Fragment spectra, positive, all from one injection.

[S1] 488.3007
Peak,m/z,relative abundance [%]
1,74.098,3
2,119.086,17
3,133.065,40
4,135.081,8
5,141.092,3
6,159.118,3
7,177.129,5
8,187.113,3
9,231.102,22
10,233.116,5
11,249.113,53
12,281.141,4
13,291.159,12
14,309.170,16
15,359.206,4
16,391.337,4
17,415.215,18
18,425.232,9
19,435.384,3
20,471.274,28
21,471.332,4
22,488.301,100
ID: Best ion formula, uncertain: C28H42NO6+. It comes off at 1.2 min.
Peak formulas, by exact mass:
119.086 C9H11+
133.065 C9H9O+
135.081 C9H11O+
141.092 C8H13O2+
159.118 C12H15+
177.129 C12H17O+
187.113 C13H15O+
231.102 C14H15O3+
249.113 C14H17O4+
291.159 C17H23O4+
309.170 C17H25O5+
425.232 C26H33O5+
471.274 C28H39O6+
488.301 precursor

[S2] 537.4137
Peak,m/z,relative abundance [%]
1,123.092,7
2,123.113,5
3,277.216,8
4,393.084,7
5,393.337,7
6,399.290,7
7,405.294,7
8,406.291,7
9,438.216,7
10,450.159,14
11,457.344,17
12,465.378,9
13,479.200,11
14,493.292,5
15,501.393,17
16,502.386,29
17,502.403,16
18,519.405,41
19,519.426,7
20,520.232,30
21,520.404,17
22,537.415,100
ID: Best ion formula, uncertain: C30H58NaO6+. It comes off at 1.2 min.

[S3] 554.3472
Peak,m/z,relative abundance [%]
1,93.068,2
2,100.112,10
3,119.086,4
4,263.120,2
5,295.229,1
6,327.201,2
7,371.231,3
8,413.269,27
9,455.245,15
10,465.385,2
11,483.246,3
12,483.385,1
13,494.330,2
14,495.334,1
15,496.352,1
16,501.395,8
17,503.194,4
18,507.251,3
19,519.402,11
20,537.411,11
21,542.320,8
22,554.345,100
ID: By mass alone: 119.086 C9H11+, 100.112 C6H14N+. It comes off at 1.2 min.

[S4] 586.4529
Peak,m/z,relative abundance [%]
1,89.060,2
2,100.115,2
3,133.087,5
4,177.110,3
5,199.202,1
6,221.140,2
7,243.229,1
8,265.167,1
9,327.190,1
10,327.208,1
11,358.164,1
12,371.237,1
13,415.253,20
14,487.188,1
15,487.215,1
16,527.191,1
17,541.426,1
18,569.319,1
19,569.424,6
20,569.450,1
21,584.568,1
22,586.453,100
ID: Likely formula C29H60O10 ([M+NH4]+, ion C29H64NO10+). This scan alone may not settle the call. It comes off at 1.2 min.
Peak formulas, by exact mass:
89.060 C4H9O2+
133.087 C6H13O3+
415.253 C18H39O10+
586.453 precursor
Structure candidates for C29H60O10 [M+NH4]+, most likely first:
CCCCCCCCCCCOCCOCCOCCOCCOCCOCCOCCOCCOCCO, p=0.44
other, p=0.56

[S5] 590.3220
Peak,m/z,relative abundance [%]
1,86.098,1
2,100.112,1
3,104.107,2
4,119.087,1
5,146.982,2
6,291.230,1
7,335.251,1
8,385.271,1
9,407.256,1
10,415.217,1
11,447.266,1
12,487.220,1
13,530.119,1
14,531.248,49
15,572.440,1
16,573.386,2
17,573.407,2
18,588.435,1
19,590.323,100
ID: Likely the lipid LPC 22:6 (C30H50NO7P, [M+Na]+). It comes off at 1.2 min.
Peak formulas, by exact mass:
104.107 C5H14NO+
146.982 C2H5NaO4P+
531.248 C27H41NaO7P+
590.323 precursor

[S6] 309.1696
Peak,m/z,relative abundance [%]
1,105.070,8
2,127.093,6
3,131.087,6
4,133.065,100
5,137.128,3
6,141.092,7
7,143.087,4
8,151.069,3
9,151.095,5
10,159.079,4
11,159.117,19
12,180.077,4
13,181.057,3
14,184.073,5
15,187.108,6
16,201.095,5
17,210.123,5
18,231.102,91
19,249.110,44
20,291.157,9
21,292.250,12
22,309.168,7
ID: Best ion formula, uncertain: C17H25O5+. This scan alone may not settle the call. It comes off at 1.3 min.
Peak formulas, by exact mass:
105.070 C8H9+
133.065 C9H9O+
159.117 C12H15+
231.102 C14H15O3+
309.168 precursor

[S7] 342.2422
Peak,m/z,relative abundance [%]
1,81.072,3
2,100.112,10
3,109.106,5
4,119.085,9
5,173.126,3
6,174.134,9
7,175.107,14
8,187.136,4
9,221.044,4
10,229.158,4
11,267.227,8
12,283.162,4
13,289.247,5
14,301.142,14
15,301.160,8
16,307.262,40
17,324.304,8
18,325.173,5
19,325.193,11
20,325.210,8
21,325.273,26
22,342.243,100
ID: By mass alone: 119.085 C9H11+, 100.112 C6H14N+. It comes off at 1.3 min.

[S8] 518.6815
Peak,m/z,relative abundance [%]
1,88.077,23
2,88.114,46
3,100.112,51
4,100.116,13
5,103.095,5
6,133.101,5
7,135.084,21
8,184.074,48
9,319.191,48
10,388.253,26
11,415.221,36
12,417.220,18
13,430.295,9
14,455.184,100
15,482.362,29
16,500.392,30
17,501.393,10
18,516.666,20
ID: By mass alone: 133.101 C10H13+, 100.112 C6H14N+. It comes off at 1.3 min.

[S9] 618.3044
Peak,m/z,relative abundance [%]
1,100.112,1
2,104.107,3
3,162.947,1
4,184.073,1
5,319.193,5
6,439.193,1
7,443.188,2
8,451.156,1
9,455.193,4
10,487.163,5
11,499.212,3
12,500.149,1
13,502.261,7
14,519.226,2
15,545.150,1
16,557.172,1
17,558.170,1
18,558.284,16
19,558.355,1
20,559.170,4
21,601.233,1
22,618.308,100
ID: Neutral losses: C2H4O2 to 558.284. By mass alone: 104.107 C5H14NO+, 100.112 C6H14N+. Commonly read as 104.107 (choline), though other structures fit. It comes off at 1.4 min.

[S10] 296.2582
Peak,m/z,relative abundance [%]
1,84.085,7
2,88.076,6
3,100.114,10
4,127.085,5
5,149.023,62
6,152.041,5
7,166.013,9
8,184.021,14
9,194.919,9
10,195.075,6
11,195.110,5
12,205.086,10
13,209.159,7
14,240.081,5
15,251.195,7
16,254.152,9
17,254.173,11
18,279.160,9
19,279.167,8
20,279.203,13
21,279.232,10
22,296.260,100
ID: Best ion formula, uncertain: C18H34NO2+. It comes off at 1.4 min.

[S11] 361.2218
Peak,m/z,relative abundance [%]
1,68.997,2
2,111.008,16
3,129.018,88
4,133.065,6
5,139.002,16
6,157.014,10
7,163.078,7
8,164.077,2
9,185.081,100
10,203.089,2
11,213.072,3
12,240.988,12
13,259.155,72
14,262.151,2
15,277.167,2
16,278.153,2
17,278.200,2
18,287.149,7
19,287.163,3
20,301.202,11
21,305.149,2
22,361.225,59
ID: Likely Tributyl citrate, CCCCOC(=O)CC(O)(CC(=O)OCCCC)C(=O)OCCCC (C18H32O7, [M+H]+). It comes off at 1.4 min.
Peak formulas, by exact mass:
111.008 C5H3O3+
129.018 C5H5O4+
133.065 C9H9O+
157.014 C6H5O5+
185.081 C9H13O4+
259.155 C13H23O5+
287.149 C14H23O6+
301.202 C16H29O5+
361.225 precursor
Structure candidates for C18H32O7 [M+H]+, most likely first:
Tributyl citrate, CCCCOC(=O)CC(O)(CC(=O)OCCCC)C(=O)OCCCC, p=0.88
other, p=0.12

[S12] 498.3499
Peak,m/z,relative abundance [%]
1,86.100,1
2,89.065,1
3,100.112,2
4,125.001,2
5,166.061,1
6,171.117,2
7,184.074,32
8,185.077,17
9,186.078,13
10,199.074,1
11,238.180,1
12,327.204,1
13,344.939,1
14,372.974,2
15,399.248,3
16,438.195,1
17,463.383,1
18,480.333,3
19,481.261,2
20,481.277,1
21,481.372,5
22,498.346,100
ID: By mass alone: 171.117 C13H15+, 100.112 C6H14N+. It comes off at 1.4 min.

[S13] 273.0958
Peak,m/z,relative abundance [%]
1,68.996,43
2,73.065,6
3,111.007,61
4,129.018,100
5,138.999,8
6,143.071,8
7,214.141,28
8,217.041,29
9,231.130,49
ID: Best ion formula, uncertain: C12H17O7+. This scan alone may not settle the call. It comes off at 1.5 min.
Peak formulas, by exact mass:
68.996 C3HO2+
73.065 C4H9O+
111.007 C5H3O3+
129.018 C5H5O4+
143.071 C7H11O3+

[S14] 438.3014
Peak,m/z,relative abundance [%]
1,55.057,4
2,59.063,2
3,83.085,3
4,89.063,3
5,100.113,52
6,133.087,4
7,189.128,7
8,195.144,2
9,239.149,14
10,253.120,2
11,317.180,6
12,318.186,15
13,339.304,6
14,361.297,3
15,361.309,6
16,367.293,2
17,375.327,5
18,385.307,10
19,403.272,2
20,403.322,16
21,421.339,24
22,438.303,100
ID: By mass alone: 100.113 C6H14N+, 83.085 C6H11+. It comes off at 1.5 min.

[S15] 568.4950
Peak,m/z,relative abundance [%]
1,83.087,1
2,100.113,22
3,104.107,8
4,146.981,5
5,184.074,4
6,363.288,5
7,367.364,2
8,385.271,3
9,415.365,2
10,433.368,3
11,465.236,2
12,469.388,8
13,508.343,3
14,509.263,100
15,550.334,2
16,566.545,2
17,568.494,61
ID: By mass alone: 104.107 C5H14NO+, 100.113 C6H14N+. It comes off at 1.5 min.

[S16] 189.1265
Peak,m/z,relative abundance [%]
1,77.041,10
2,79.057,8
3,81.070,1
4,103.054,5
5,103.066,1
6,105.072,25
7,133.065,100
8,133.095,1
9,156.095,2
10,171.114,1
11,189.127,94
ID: Likely formula C13H16O ([M+H]+, ion C13H17O+). This scan alone may not settle the call. It comes off at 1.5 min.
Peak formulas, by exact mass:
103.054 C8H7+
133.065 C9H9O+
189.127 precursor

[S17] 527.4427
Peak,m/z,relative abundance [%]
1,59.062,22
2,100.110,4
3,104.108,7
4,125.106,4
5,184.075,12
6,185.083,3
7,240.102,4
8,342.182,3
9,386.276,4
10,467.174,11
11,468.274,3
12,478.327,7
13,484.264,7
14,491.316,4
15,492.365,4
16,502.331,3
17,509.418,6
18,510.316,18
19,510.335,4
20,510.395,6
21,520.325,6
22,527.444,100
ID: By mass alone: 104.108 C5H14NO+. Commonly read as 104.108 (choline), though other structures fit. It comes off at 1.5 min.

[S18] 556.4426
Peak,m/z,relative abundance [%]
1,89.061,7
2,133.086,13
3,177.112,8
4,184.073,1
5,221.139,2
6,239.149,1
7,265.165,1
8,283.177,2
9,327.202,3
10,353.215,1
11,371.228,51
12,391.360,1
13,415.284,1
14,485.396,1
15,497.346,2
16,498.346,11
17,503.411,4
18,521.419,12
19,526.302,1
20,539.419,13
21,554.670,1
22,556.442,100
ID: [M+NH4]+ of C28H58O9; a weak lead is Octaethylene glycol monododecyl ether, CCCCCCCCCCCCOCCOCCOCCOCCOCCOCCOCCOCCO or something close to it. It comes off at 1.6 min.
Peak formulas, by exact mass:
89.061 C4H9O2+
133.086 C6H13O3+
177.112 C8H17O4+
221.139 C10H21O5+
327.202 C14H31O8+
371.228 C16H35O9+
539.419 C28H59O9+
556.442 precursor
Structure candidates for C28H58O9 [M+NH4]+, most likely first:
Octaethylene glycol monododecyl ether, CCCCCCCCCCCCOCCOCCOCCOCCOCCOCCOCCOCCO, p=0.60
CCCCCCCCCCC(C)OCCOCCOCCOCCOCCOCCOCCOCCO (in silico), p=0.03
other, p=0.37

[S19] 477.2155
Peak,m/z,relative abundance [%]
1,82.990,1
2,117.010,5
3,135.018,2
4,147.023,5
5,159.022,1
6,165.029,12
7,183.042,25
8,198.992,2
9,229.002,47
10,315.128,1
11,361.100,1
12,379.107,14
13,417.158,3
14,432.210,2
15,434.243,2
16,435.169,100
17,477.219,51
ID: Best ion formula, uncertain: C22H39O7P2+. It comes off at 1.6 min.
Peak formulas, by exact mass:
229.002 C5H11O6P2+
379.107 C15H25O7P2+
435.169 C19H33O7P2+
477.219 precursor

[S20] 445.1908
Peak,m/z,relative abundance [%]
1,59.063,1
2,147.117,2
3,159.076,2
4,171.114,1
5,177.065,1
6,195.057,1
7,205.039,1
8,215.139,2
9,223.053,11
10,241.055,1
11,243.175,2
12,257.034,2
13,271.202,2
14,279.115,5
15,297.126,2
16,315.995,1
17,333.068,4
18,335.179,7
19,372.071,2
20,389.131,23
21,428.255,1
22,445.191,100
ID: By mass alone: 159.076 C6H11N2O3+, 147.117 C11H15+. It comes off at 1.6 min.

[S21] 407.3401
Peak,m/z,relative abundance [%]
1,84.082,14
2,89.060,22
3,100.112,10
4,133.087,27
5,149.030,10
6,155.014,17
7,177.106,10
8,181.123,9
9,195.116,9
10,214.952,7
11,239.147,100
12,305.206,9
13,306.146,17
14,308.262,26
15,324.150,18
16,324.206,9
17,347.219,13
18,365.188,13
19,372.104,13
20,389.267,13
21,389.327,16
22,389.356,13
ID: By mass alone: 133.087 C6H13O3+, 100.112 C6H14N+, 89.060 C4H9O2+, 84.082 C5H10N+. Commonly read as 133.087 (polyethylene glycol unit), 89.060 (polyethylene glycol unit), though other structures fit. It comes off at 1.7 min.

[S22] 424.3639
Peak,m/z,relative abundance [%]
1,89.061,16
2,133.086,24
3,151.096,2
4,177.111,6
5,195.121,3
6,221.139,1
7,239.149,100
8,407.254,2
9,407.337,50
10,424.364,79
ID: [M+NH4]+ of C22H46O6; probably Laureth-5, CCCCCCCCCCCCOCCOCCOCCOCCOCCO or a near isomer. It comes off at 1.7 min.
Peak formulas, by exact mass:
239.149 C10H23O6+
407.337 C22H47O6+
424.364 precursor
Structure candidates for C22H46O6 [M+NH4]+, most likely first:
Laureth-5, CCCCCCCCCCCCOCCOCCOCCOCCOCCO, p=0.78
CCCCCCCCCCC(C)OCCOCCOCCOCCOCCO, p=0.04
other, p=0.18

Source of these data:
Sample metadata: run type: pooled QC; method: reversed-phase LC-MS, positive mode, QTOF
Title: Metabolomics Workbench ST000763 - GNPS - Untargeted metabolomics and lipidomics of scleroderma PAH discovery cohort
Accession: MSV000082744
